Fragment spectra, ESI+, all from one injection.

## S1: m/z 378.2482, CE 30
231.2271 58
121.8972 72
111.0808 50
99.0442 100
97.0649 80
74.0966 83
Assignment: Ion formula probably C18H36NO7+. A better scan would help confirm this. The spectrum may be mixed. RT 534 s.
Peaks: 74.0966: C4H12N+ | 97.0649: C6H9O+ | 99.0442: C5H7O2+ | 111.0808: C7H11O+

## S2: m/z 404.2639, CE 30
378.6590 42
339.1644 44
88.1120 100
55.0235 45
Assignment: Ion formula probably C20H38NO7+. A better scan would help confirm this. Much of the strong signal is not assigned to this ion. The spectrum may be mixed. RT 534 s.

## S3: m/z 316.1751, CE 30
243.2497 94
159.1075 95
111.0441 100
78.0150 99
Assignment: Ion formula probably C15H26NO6+. A better scan would help confirm this. Much of the strong signal is not assigned to this ion. The spectrum may be mixed. RT 533 s.

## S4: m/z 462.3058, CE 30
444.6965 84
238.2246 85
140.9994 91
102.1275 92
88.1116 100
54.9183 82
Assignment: Reads as siloxane background ion. A better scan would help confirm this. The spectrum may be mixed. RT 531 s.

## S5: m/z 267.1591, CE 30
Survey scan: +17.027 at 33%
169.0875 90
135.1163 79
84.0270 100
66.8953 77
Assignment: Ion formula probably C15H23O4+. A better scan would help confirm this. Much of the strong signal is not assigned to this ion. RT 536 s.

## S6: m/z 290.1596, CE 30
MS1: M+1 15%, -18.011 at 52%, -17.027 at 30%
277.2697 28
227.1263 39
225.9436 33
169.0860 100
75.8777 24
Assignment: Ion formula probably C13H24NO6+. RT 535 s.

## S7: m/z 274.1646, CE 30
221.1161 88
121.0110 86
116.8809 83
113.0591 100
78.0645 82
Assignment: Composition C13H24NO5+; not identified further. A better scan would help confirm this. The spectrum may be mixed. RT 537 s.

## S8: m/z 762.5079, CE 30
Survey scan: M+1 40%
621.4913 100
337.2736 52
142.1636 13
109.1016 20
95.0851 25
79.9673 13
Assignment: Ion formula probably C43H73NO8P+. A better scan would help confirm this. RT 533 s.

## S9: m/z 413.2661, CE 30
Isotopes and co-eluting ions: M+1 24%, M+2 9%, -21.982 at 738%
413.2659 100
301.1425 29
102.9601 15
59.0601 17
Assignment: Ion formula probably C24H38NaO4+. A better scan would help confirm this. RT 537 s.

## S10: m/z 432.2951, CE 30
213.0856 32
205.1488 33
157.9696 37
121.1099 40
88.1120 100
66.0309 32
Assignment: Ion formula probably C22H42NO7+. A better scan would help confirm this. The spectrum may be mixed. RT 531 s.

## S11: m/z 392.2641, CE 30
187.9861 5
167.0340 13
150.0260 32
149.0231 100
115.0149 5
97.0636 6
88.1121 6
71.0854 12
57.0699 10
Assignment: Ion formula probably C19H38NO7+. Another ion of the same compound would help confirm this. The spectrum may be mixed. RT 533 s.
Peaks: 57.0699: C4H9+ | 71.0854: C5H11+ | 88.1121: C5H14N+ | 149.0231: C8H5O3+ | 167.0340: C8H7O4+

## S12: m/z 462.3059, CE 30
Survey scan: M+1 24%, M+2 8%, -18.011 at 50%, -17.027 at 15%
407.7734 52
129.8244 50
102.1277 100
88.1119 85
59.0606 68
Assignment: Reads as siloxane background ion. A better scan would help confirm this. RT 538 s.

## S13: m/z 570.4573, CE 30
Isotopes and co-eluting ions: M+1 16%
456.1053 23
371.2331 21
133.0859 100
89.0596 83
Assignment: Ion formula probably C29H64NO9+. RT 535 s.
Peaks: 89.0596: C4H9O2+ | 133.0859: C6H13O3+

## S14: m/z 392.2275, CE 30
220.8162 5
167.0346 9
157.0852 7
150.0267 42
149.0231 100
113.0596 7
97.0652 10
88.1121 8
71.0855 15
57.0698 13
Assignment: Ion formula probably C18H34NO8+. The call may need more than this one scan. The spectrum may be mixed. RT 535 s.
Peaks: 57.0698: C4H9+ | 71.0855: C5H11+ | 97.0652: C6H9O+ | 113.0596: C6H9O2+ | 149.0231: C8H5O3+ | 157.0852: C8H13O3+

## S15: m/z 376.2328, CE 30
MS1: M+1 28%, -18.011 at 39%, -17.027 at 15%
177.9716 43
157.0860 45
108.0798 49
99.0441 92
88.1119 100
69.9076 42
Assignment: Ion formula probably C18H34NO7+. A better scan would help confirm this. RT 535 s.
Peaks: 88.1119: C5H14N+ | 99.0441: C5H7O2+ | 108.0798: C7H10N+ | 157.0860: C8H13O3+

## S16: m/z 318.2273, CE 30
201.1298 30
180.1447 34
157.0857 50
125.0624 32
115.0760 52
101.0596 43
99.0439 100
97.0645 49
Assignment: Ion formula probably C16H32NO5+. The spectrum may be mixed. RT 536 s.
Peaks: 97.0645: C6H9O+ | 99.0439: C5H7O2+ | 101.0596: C5H9O2+ | 115.0760: C6H11O2+ | 157.0857: C8H13O3+

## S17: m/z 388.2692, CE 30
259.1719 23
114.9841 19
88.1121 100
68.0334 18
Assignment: Ion formula probably C20H38NO6+. A better scan would help confirm this. The spectrum may be mixed. RT 537 s.
Peaks: 88.1121: C5H14N+

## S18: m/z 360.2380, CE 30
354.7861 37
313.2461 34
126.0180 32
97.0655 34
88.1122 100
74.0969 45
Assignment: Ion formula probably C18H34NO6+. A better scan would help confirm this. The spectrum may be mixed. RT 537 s.
Peaks: 74.0969: C4H12N+ | 88.1122: C5H14N+ | 97.0655: C6H9O+ | 126.0180: C5H4NO3+

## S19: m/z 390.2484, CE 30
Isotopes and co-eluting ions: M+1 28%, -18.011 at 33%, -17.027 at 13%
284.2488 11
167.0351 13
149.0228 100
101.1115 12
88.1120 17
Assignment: Fragments with one fitting formula: 149.0228 C8H5O3+, 88.1120 C5H14N+. Often a marker: 149.0228 (phthalate); isomers are possible. RT 535 s.

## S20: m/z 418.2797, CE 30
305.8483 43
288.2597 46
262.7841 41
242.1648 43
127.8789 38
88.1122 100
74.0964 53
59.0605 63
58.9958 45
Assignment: Ion formula probably C21H40NO7+. A better scan would help confirm this. Much of the strong signal is not assigned to this ion. The spectrum may be mixed. RT 537 s.

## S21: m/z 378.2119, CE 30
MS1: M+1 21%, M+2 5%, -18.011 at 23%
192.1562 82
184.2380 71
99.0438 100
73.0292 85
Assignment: Ion formula probably C17H32NO8+. A better scan would help confirm this. RT 532 s.
Peaks: 73.0292: C3H5O2+ | 99.0438: C5H7O2+

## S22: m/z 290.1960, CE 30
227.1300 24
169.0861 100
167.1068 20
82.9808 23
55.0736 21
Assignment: Ion formula probably C14H28NO5+. A better scan would help confirm this. Much of the strong signal is not assigned to this ion. The spectrum may be mixed. RT 537 s.

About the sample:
Organism: Caenorhabditis elegans
Mass spectrometer: Thermo Orbitrap ID-X Tribrid
Genotype: osm-8(dr170) mutant
Time: day 1 adult
Medium: NGM plates with OP50, 51 mM NaCl
Method: positive mode lipidomics, C18
Material: whole worms (day 1 adults)
Sample metadata: sample source: C.Elegans tissue
Study: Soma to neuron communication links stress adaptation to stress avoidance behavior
